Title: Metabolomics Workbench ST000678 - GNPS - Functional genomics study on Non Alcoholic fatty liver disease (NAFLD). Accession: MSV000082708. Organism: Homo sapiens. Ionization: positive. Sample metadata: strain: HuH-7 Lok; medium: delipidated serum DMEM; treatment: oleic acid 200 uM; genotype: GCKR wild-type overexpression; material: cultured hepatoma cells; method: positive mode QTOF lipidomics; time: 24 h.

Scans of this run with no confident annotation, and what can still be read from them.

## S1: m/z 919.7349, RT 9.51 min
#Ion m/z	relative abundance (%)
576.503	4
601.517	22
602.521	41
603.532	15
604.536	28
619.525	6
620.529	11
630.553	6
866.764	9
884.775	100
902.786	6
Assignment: Composition C57H100NaO7+; not identified further. Another ion of the same compound would help confirm this.

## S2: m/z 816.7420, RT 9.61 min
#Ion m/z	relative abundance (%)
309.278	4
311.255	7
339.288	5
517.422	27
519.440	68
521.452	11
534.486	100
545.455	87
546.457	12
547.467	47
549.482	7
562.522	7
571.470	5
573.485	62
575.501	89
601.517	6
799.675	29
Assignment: Ion formula probably C52H98NO5+.
Annotated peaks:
  601.517 = C39H69O4+
  575.501 = C37H67O4+
  573.485 = C37H65O4+
  562.522 = C36H68NO3+
  545.455 = C35H61O4+
  534.486 = C34H64NO3+
  519.440 = C33H59O4+
  517.422 = C33H57O4+
  339.288 = C21H39O3+
  309.278 = C20H37O2+

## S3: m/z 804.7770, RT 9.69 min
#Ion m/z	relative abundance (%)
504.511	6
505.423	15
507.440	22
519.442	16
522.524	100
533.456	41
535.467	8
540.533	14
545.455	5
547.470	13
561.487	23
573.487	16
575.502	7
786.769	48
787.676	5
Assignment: Ion formula probably C52H102NO4+.
Annotated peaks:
  786.769 = C52H100NO3+ (loss of H2O)
  540.533 = C34H70NO3+
  522.524 = C34H68NO2+
  507.440 = C32H59O4+
  504.511 = C34H66NO+
Ranked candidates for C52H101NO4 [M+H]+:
  CCCCCCCCC=CCCCCCCCC(=O)OCC(NC(=O)CCCCCCCCCCCCCCC)C(O)CCCCCCCCCCCCCCC (in silico) (14%)
  none of these (86%)

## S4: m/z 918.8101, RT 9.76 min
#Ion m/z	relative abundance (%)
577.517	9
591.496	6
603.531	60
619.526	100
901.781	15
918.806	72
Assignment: Ion formula probably C57H108NO7+.
Annotated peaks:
  918.806 = C57H108NO7+ (precursor)
  901.781 = C57H105O7+ (loss of NH3)
  619.526 = C39H71O5+
  603.531 = C39H71O4+
  591.496 = C37H67O5+
  577.517 = C37H69O4+

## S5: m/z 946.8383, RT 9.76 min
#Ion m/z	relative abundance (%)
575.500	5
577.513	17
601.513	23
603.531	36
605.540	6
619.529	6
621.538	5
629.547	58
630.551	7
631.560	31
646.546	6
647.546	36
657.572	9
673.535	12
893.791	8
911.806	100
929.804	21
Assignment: Ion formula probably C59H112NO7+. Class: Glycerolipids.
Annotated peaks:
  911.806 = C59H107O6+ (loss of H2O + NH3)
  893.791 = C59H105O5+ (loss of 2 H2O + NH3)
  647.546 = C40H73NO5+•
  629.547 = C41H73O4+
  619.529 = C39H71O5+
  603.531 = C39H71O4+
  575.500 = C37H67O4+

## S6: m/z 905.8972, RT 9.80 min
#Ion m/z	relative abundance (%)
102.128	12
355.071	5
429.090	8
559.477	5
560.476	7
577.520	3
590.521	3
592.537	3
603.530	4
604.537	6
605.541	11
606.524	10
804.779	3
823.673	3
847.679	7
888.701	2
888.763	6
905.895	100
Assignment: By mass alone: 102.128 C6H16N+.

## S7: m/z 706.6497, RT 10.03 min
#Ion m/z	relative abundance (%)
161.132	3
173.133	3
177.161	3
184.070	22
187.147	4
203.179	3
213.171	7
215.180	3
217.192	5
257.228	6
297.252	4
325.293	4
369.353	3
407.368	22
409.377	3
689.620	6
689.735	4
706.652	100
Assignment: By mass alone: 173.133 C13H17+, 161.132 C12H17+.

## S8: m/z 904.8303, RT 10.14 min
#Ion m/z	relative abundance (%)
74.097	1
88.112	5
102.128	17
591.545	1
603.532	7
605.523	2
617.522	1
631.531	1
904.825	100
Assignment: Ion formula probably C57H110NO6+.
Annotated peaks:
  904.825 = C57H110NO6+ (precursor)
  603.532 = C39H71O4+

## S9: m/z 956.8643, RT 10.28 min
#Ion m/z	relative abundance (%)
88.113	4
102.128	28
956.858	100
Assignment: Ion formula probably C61H114NO6+. A better scan would help confirm this.

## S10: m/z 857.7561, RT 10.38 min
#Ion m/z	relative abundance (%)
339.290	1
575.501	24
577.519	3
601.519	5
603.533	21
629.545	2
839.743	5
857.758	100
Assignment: Ion formula probably C55H101O6+.
Annotated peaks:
  857.758 = C55H101O6+ (precursor)
  839.743 = C55H99O5+ (loss of H2O)
  603.533 = C39H71O4+
  601.519 = C39H69O4+
  577.519 = C37H69O4+
  575.501 = C37H67O4+
  339.290 = C21H39O3+

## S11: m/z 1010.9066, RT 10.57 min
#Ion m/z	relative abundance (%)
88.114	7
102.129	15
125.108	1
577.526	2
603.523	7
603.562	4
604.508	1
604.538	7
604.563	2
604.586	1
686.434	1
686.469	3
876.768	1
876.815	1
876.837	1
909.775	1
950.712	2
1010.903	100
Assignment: Ion formula probably C65H120NO6+.
Annotated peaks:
  1010.903 = C65H120NO6+ (precursor)
  876.815 = C59H106NO3+
  604.586 = C43H74N+
  604.538 = C39H72O4+•
  603.562 = C39H73NO3+•
  603.523 = C38H69NO4+•
  577.526 = C40H67NO+•

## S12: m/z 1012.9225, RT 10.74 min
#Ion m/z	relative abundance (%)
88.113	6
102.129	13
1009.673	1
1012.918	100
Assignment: Ion formula probably C65H122NO6+. A better scan would help confirm this.

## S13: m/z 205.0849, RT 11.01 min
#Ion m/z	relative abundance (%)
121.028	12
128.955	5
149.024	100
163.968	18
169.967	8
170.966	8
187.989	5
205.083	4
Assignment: Likely Monobutyl phthalate, CCCCOC(=O)c1ccccc1C(=O)O or a close isomer (C12H14O4, [M+H-H2O]+). Class: Benzene and substituted derivatives.
Annotated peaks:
  149.024 = C8H5O3+ (loss of C4H8)
  121.028 = C7H5O2+ (loss of C5H8O)
Ranked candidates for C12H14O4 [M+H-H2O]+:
  Monobutyl phthalate, CCCCOC(=O)c1ccccc1C(=O)O (40%)
  none of these (60%)

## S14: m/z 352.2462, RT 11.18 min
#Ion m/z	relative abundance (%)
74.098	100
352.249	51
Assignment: Ion formula probably C20H34NO4+. A better scan would help confirm this.

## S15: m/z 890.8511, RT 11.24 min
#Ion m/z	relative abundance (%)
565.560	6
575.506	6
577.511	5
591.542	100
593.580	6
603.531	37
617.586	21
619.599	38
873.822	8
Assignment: Ion formula probably C57H112NO5+. A better scan would help confirm this.

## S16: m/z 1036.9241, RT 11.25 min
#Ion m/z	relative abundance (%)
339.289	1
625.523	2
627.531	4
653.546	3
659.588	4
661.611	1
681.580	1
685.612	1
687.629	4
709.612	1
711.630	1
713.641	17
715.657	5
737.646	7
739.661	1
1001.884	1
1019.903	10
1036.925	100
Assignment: Ion formula probably C67H122NO6+.
Annotated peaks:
  1036.925 = C67H122NO6+ (precursor)
  1019.903 = C67H119O6+ (loss of NH3)
  1001.884 = C67H117O5+ (loss of H2O + NH3)
  739.661 = C49H87O4+
  737.646 = C49H85O4+
  715.657 = C47H87O4+
  713.641 = C47H85O4+
  711.630 = C47H83O4+
  709.612 = C47H81O4+
  687.629 = C45H83O4+
  685.612 = C45H81O4+
  681.580 = C45H77O4+
  661.611 = C43H81O4+
  659.588 = C42H77NO4+•
  653.546 = C43H73O4+
  627.531 = C41H71O4+
  625.523 = C41H69O4+
  339.289 = C21H39O3+

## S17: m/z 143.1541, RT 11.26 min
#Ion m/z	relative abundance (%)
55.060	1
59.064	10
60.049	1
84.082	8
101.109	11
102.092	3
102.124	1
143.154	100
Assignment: Ion formula probably C8H19N2+. Another ion of the same compound would help confirm this.

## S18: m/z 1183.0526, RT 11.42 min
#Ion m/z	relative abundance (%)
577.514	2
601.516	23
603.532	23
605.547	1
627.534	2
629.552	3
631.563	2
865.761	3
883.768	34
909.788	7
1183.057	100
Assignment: Composition C75H140NO8+; not identified further.

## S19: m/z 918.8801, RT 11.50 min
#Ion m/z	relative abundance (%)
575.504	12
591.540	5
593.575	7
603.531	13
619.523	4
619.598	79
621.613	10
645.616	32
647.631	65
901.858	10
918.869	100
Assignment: Ion formula probably C59H116NO5+.
Annotated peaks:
  901.858 = C59H113O5+ (loss of NH3)
  647.631 = C43H83O3+
  645.616 = C43H81O3+
  621.613 = C41H81O3+
  619.598 = C41H79O3+

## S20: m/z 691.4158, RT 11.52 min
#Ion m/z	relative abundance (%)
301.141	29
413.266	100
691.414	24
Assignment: Ion formula probably C40H60NaO8+. A better scan would help confirm this.
Annotated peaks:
  691.414 = C40H60NaO8+ (precursor)
  301.141 = C16H22NaO4+

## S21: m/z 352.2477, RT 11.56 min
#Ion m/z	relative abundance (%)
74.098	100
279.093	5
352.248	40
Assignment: Composition C20H34NO4+; not identified further. A better scan would help confirm this.

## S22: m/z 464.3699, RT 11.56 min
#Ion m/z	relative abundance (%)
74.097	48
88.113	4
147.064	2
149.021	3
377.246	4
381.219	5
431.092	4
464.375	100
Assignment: Ion formula probably C28H50NO4+.
Annotated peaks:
  464.375 = C28H50NO4+ (precursor)
  88.113 = C5H14N+
  74.097 = C4H12N+

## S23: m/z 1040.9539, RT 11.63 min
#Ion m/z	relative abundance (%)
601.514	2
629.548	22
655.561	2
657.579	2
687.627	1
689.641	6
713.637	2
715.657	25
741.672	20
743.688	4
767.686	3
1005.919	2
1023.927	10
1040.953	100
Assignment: Ion C67H126NO6+, likely [M+NH4]+ of C67H122O6; structure open.
Annotated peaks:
  1040.953 = C67H126NO6+ (precursor)
  1023.927 = C67H123O6+ (loss of NH3)
  1005.919 = C67H121O5+ (loss of H2O + NH3)
  767.686 = C51H91O4+
  743.688 = C49H91O4+
  741.672 = C49H89O4+
  715.657 = C47H87O4+
  689.641 = C45H85O4+
  687.627 = C45H83O4+
  657.579 = C43H77O4+
  655.561 = C43H75O4+
  629.548 = C41H73O4+

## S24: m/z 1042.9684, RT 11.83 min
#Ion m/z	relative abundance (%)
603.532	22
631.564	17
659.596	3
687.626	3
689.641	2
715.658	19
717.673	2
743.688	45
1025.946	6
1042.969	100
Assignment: Ion formula probably C67H128NO6+.
Annotated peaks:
  1042.969 = C67H128NO6+ (precursor)
  1025.946 = C67H125O6+ (loss of NH3)
  743.688 = C49H91O4+
  717.673 = C47H89O4+
  715.658 = C47H87O4+
  689.641 = C45H85O4+
  687.626 = C45H83O4+
  659.596 = C43H79O4+
  631.564 = C41H75O4+
  603.532 = C39H71O4+

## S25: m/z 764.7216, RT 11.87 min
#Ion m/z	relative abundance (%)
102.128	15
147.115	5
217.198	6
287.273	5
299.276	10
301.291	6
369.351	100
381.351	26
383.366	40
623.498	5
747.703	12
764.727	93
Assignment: Likely SE 28:1/24:2, CCCCCC=CCC=CCCCCCCCCCCCCCC(=O)OC1CCC2(C)C(=CCC3C2CCC2(C)C(C(C)CCC(C)C(C)C)CCC32)C1 or a close isomer (C52H90O2, [M+NH4]+).
Annotated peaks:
  764.727 = C52H94NO2+ (precursor)
  747.703 = C52H91O2+ (loss of NH3)
  383.366 = C28H47+
  381.351 = C28H45+
  369.351 = C27H45+
  301.291 = C22H37+
  299.276 = C22H35+
  287.273 = C21H35+
Ranked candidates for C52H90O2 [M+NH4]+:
  SE 28:1/24:2, CCCCCC=CCC=CCCCCCCCCCCCCCC(=O)OC1CCC2(C)C(=CCC3C2CCC2(C)C(C(C)CCC(C)C(C)C)CCC32)C1 (36%)
  none of these (64%)
